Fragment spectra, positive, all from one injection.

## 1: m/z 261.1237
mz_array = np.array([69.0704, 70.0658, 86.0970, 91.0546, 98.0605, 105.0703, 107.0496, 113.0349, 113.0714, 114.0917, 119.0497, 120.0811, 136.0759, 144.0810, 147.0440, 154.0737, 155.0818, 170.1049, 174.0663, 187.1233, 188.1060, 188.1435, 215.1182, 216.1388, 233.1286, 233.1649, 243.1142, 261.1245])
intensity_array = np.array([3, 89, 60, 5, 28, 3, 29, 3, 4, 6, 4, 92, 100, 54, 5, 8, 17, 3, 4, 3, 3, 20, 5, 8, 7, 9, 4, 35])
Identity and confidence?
Likely cyclo(tyrosyl-prolyl), O=C1NC(Cc2ccc(O)cc2)C(=O)N2CCCC12 or a close isomer (C14H16N2O3, [M+H]+). Estimated probability 0.89. Retention 2.4 min.
Peak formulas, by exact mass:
- 261.1245: C14H17N2O3+ precursor
- 233.1286: C13H17N2O2+
- 215.1182: C13H15N2O+
- 155.0818: C7H11N2O2+
- 147.0440: C9H7O2+
- 144.0810: C10H10N+
- 136.0759: C8H10NO+
- 120.0811: C8H10N+
- 114.0917: C6H12NO+
- 113.0714: C5H9N2O+
- 107.0496: C7H7O+
- 98.0605: C5H8NO+
- 91.0546: C7H7+
- 86.0970: C5H12N+
- 70.0658: C4H8N+
Structure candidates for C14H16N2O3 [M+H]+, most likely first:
- cyclo(tyrosyl-prolyl), O=C1NC(Cc2ccc(O)cc2)C(=O)N2CCCC12: 89%
- O=C1NC2CCCN(C2=O)C1Cc1ccc(O)cc1: 6%
- none of these: 5%

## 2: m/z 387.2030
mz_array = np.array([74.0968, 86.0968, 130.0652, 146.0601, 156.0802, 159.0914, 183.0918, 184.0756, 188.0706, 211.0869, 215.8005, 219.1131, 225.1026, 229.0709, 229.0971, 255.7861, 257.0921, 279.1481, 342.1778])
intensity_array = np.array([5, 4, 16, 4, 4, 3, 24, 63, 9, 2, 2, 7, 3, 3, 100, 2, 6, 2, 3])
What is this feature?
Formula candidates: C20H27N4O4+ (79% of fragment height). If right, neutral C20H26N4O4, [M+H]+. If C20H27N4O4+: peaks explained: 257.0921 C14H13N2O3+, 229.0971 C13H13N2O2+, 219.1131 C12H15N2O2+, 188.0706 C11H10NO2+, 184.0756 C12H10NO+, 183.0918 C12H11N2+, 146.0601 C9H8NO+, 130.0652 C9H8N+, 86.0968 C5H12N+, 74.0968 C4H12N+. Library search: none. Retention 2.3 min.

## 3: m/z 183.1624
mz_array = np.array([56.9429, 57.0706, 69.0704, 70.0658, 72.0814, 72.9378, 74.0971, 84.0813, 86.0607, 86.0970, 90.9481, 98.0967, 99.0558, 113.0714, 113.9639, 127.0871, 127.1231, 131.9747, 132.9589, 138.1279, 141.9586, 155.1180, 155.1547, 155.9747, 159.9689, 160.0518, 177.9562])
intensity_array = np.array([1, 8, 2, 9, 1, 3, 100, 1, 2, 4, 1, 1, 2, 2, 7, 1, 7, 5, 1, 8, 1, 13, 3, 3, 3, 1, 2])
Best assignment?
Low-mass fragments fit 138.1279 C9H16N+, 127.1231 C7H15N2+. No confident formula. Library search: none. Retention 2.7 min.

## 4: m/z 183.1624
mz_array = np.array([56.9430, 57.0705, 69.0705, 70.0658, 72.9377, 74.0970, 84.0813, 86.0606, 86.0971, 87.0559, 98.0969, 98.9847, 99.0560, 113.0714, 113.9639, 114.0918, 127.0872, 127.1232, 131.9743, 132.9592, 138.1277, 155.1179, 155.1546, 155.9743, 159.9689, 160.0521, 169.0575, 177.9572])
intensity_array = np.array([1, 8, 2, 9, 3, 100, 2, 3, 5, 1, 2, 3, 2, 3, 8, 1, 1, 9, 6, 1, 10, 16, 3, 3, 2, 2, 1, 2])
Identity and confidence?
Low-mass fragments fit 138.1277 C9H16N+, 127.1232 C7H15N2+, 86.0971 C5H12N+, 74.0970 C4H12N+. No confident formula. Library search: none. Retention 2.2 min.

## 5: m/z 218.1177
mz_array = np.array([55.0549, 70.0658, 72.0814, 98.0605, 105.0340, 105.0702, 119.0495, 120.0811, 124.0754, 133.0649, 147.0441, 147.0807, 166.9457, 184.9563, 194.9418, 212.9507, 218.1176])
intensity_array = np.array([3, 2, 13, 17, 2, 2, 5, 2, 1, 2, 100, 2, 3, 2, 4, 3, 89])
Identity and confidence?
[M+H]+ of C13H15NO2; best candidate, uncertain: 3-(4-hydroxyphenyl)-1-pyrrolidin-1-ylprop-2-en-1-one, O=C(C=Cc1ccc(O)cc1)N1CCCC1. Estimated probability 0.64. Retention 2.5 min.
Peak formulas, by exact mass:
- 218.1176: C13H16NO2+ precursor
- 147.0441: C9H7O2+
- 119.0495: C8H7O+
- 98.0605: C5H8NO+
- 72.0814: C4H10N+
Structure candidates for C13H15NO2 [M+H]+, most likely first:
- 3-(4-hydroxyphenyl)-1-pyrrolidin-1-ylprop-2-en-1-one, O=C(C=Cc1ccc(O)cc1)N1CCCC1: 64%
- none of these: 36%

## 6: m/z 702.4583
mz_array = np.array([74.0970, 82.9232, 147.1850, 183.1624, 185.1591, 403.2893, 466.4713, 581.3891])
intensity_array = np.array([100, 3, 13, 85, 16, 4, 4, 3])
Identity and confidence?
Low-mass fragments fit 74.0970 C4H12N+. Formula candidates: C40H64NO9+ (62% of fragment height). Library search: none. Retention 2.3 min.

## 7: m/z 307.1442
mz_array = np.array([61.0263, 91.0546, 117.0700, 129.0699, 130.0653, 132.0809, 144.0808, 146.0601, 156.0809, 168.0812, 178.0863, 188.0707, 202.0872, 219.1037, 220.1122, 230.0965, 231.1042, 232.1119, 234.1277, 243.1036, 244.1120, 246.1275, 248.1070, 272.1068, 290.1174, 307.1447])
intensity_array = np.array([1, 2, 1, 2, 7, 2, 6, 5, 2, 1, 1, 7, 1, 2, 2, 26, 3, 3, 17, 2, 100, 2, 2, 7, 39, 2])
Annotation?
Likely O=C(O)C1Cc2c([nH]c3ccccc23)C(Cc2ccccc2)N1 (C19H18N2O2, [M+H]+). Estimated probability 0.70. Retention 2.4 min.
Peak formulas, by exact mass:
- 307.1447: C19H19N2O2+ precursor
- 290.1174: C19H16NO2+
- 272.1068: C19H14NO+
- 244.1120: C18H14N+
- 234.1277: C17H16N+
- 230.0965: C17H12N+
- 188.0707: C11H10NO2+
- 146.0601: C9H8NO+
- 144.0808: C10H10N+
- 130.0653: C9H8N+ indolylmethyl (quinolinium)
Structure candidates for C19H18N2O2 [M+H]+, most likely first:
- O=C(O)C1Cc2c([nH]c3ccccc23)C(Cc2ccccc2)N1: 70%
- none of these: 30%

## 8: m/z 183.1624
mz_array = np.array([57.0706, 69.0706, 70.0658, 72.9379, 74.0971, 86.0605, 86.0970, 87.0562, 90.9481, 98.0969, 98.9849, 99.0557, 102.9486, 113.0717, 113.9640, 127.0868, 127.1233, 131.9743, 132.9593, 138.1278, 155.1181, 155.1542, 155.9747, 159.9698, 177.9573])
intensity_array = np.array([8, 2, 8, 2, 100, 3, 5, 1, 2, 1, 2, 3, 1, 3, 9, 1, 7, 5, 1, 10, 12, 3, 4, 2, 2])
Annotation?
Low-mass fragments fit 138.1278 C9H16N+, 127.1233 C7H15N2+. No confident formula. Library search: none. Retention 2.4 min.

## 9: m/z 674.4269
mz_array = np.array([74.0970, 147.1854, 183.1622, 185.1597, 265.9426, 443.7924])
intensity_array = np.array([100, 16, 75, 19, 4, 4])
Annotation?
Low-mass fragments fit 74.0970 C4H12N+. Formula candidates: C38H60NO9+ (60% of fragment height). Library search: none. Retention 2.2 min.

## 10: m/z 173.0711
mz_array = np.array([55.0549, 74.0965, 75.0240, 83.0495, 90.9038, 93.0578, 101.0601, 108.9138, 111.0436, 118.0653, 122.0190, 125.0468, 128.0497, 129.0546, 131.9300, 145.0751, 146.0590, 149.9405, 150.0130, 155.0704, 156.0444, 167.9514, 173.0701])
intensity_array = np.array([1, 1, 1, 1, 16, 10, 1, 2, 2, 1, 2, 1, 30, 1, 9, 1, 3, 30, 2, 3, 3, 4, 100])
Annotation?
Ion formula probably C10H9N2O+. This ion alone may not settle the call. Retention 2.3 min.

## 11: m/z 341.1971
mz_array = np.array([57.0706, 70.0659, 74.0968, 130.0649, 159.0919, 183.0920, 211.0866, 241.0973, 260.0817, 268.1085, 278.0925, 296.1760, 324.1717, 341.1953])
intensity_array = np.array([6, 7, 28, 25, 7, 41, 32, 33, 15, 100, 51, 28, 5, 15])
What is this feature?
Ion formula probably C19H25N4O2+. This ion alone may not settle the call. Estimated probability 0.62. Retention 2.4 min.
Peak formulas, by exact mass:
- 341.1953: C19H25N4O2+ precursor
- 324.1717: C19H22N3O2+
- 296.1760: C18H22N3O+
- 268.1085: C15H14N3O2+
- 241.0973: C14H13N2O2+
- 211.0866: C13H11N2O+
- 183.0920: C12H11N2+
- 159.0919: C10H11N2+
- 130.0649: C9H8N+
- 74.0968: C4H12N+
- 70.0659: C4H8N+
- 57.0706: C4H9+

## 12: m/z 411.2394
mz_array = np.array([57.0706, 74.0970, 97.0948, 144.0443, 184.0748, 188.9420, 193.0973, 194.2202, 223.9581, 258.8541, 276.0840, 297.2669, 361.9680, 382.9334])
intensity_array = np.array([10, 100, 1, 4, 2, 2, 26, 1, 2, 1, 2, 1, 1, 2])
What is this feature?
Formula candidates: C23H31N4O3+ (56% of fragment height). If right, neutral C23H30N4O3, [M+H]+. If C23H31N4O3+: fragment formulas: 193.0973 C10H13N2O2+, 74.0970 C4H12N+, 57.0706 C4H9+. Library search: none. Retention 2.3 min.

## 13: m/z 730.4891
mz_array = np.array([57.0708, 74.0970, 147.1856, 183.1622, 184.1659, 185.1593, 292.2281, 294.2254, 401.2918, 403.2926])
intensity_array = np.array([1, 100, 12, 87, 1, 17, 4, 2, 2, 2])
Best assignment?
Low-mass fragments fit 74.0970 C4H12N+. Formula candidates: C42H68NO9+ (64% of fragment height). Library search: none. Retention 2.2 min.

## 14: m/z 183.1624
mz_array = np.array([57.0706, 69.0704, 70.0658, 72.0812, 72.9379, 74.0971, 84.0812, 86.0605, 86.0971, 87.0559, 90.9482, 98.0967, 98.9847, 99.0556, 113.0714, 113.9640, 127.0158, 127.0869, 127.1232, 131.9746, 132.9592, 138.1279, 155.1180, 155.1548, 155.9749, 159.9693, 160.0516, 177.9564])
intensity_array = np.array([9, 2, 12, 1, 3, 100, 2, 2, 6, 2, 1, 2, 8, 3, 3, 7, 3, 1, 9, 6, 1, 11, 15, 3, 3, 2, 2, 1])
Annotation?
Low-mass fragments fit 138.1279 C9H16N+, 127.1232 C7H15N2+. No confident formula. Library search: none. Retention 2.3 min.

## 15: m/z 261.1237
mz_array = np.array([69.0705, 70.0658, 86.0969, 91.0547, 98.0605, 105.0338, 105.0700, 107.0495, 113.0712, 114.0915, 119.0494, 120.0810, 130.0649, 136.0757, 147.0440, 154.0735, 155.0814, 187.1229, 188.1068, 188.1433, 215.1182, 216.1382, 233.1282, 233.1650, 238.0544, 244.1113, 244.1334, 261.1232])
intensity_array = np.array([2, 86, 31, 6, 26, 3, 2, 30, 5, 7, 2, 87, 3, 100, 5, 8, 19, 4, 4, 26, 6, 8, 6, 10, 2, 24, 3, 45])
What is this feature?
Likely cyclo(tyrosyl-prolyl), O=C1NC(Cc2ccc(O)cc2)C(=O)N2CCCC12 or a close isomer (C14H16N2O3, [M+H]+). Estimated probability 0.89. Retention 2.7 min.
Peak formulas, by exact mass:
- 261.1232: C14H17N2O3+ precursor
- 233.1282: C13H17N2O2+
- 215.1182: C13H15N2O+
- 155.0814: C7H11N2O2+
- 147.0440: C9H7O2+
- 136.0757: C8H10NO+
- 120.0810: C8H10N+
- 114.0915: C6H12NO+
- 113.0712: C5H9N2O+
- 107.0495: C7H7O+
- 98.0605: C5H8NO+
- 91.0547: C7H7+
- 86.0969: C5H12N+
- 70.0658: C4H8N+
Structure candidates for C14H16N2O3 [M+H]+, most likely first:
- cyclo(tyrosyl-prolyl), O=C1NC(Cc2ccc(O)cc2)C(=O)N2CCCC12: 89%
- O=C1NC2CCCN(C2=O)C1Cc1ccc(O)cc1: 6%
- none of these: 5%

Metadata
Sample origin: Bacillus subtilis
Study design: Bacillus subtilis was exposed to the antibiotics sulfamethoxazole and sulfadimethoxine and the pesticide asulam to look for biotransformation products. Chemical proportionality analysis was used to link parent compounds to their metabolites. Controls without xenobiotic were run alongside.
Sample: treatment: asulam
Dataset: ChemProp2-Xenobiotic Metabolism
Keywords: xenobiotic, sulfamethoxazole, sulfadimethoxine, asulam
